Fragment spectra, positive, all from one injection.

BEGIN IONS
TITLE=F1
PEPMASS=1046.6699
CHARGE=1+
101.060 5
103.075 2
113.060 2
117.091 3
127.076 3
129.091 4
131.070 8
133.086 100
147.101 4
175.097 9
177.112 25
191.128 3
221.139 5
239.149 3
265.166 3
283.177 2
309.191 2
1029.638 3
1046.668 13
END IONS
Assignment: Small ions: 131.070 C6H11O3+, 101.060 C5H9O2+. No formula scored well. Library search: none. Eluted at 6.1 min.

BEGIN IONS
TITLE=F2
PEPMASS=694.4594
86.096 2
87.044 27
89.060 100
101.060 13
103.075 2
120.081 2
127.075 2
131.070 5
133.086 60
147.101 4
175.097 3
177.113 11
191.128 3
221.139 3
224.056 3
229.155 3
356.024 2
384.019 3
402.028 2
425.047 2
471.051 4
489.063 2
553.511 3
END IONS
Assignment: C31H68NO15+; most likely C31H64O15 as [M+NH4]+. No structure assigned. Class: Organooxygen compounds. Confidence 0.83. Eluted at 6.1 min.
Peak assignments: 87.044 C4H7O2+ | 89.060 C4H9O2+ | 101.060 C5H9O2+ | 131.070 C6H11O3+ | 147.101 C7H15O3+ | 177.113 C8H17O4+

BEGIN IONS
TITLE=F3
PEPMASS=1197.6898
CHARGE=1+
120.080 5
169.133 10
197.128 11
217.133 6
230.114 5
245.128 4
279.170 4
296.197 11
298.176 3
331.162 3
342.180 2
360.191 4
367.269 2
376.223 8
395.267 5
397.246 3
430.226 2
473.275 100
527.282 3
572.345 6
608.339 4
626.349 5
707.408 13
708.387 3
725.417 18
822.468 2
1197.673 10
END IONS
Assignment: Best ion formula, uncertain: C58H93N12O15+. Confidence 0.59. Eluted at 6.1 min.
Peak assignments: 120.080 C8H10N+ | 169.133 C9H17N2O+ | 197.128 C10H17N2O2+ | 217.133 C13H17N2O+ | 230.114 C9H16N3O4+ | 245.128 C14H17N2O2+ | 279.170 C15H23N2O3+ | 296.197 C15H26N3O3+ | 360.191 C19H26N3O4+

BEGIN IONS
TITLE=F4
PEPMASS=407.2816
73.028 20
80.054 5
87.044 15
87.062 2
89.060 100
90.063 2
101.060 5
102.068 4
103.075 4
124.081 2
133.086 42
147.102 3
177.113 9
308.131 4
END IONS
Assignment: Small ions: 101.060 C5H9O2+, 89.060 C4H9O2+, 87.044 C4H7O2+, 73.028 C3H5O2+. Possible markers: 89.060 (polyethylene glycol unit). Tentative formulas, best first: C24H39O5+ 0.32. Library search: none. Eluted at 6.2 min.

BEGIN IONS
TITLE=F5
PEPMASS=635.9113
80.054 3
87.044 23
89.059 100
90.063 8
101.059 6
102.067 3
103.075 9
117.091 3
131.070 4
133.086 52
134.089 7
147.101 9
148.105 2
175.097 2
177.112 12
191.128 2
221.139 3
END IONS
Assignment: Small ions: 147.101 C7H15O3+, 89.059 C4H9O2+, 87.044 C4H7O2+. Possible markers: 89.059 (polyethylene glycol unit). No formula scored well. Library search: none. Eluted at 6.1 min.

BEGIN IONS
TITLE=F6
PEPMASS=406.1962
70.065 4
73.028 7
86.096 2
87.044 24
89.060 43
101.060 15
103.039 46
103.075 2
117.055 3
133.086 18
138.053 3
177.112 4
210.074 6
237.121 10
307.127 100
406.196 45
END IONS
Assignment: Small ions: 103.039 C4H7O3+, 101.060 C5H9O2+, 89.060 C4H9O2+, 87.044 C4H7O2+, 73.028 C3H5O2+. Possible markers: 89.060 (polyethylene glycol unit). No formula scored well. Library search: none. Eluted at 6.2 min.

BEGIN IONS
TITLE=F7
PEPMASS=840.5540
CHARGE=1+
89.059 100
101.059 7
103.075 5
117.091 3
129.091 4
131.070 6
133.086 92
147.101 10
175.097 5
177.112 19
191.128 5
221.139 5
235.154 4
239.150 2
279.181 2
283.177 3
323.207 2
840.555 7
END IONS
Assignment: Best ion formula, uncertain: C38H82NO18+. Confidence 0.57. Eluted at 6.1 min.
Peak assignments: 89.059 C4H9O2+ | 101.059 C5H9O2+ | 103.075 C5H11O2+ | 129.091 C7H13O2+ | 131.070 C6H11O3+ | 147.101 C7H15O3+ | 175.097 C8H15O4+ | 177.112 C8H17O4+ | 191.128 C9H19O4+ | 221.139 C10H21O5+ | 840.555 C38H82NO18+ (precursor)

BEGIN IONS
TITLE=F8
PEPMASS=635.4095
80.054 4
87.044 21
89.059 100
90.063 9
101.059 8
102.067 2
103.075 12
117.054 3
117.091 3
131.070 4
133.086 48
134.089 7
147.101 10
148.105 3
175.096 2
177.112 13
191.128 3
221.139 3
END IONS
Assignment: Small ions: 89.059 C4H9O2+, 87.044 C4H7O2+. Possible markers: 89.059 (polyethylene glycol unit). No formula scored well. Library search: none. Eluted at 6.1 min.

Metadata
Organism: Escherichia coli
Acquired on: Orbitrap ID-X
Study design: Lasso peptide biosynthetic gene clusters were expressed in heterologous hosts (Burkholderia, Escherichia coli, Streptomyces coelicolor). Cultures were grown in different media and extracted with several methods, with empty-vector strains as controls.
Run details: method: Orbitrap ID-X LC-MS/MS; extract: XAD resin
Dataset: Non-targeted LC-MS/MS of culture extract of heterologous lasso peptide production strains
